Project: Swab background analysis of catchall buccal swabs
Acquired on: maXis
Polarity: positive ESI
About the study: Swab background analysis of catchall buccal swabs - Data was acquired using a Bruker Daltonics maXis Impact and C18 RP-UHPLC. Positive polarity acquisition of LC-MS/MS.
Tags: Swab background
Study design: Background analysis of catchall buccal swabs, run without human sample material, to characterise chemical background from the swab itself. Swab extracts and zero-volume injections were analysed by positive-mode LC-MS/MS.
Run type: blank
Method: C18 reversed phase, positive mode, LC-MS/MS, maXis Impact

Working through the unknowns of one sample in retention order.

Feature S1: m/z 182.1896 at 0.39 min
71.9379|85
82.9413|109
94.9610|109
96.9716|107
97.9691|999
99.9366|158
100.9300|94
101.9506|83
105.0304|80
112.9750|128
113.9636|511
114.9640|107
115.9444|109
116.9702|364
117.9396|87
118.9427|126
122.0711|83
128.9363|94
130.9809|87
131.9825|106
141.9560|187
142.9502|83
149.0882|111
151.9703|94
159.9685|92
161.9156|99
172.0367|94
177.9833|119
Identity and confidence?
Ion formula probably C12H24N+. Much of the strong signal is not assigned to this ion.

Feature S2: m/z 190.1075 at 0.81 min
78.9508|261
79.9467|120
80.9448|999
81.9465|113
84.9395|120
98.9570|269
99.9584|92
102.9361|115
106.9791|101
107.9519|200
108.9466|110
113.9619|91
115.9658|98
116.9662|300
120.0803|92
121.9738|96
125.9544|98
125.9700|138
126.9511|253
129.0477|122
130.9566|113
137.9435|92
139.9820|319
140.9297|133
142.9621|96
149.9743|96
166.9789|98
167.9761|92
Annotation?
Ion formula probably C8H16NO4+. This spectrum alone may not be enough to confirm it. Much of the strong signal is not assigned to this ion.

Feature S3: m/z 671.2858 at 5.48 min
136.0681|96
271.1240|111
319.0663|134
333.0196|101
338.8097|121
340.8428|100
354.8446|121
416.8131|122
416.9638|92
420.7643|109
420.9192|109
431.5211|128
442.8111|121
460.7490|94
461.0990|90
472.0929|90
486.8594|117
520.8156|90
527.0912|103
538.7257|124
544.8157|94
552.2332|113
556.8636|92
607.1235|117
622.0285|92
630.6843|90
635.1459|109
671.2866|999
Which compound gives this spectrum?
Ion formula probably C30H48NaO15+. Another ion of the same compound would help confirm this. Much of the strong signal is not assigned to this ion.
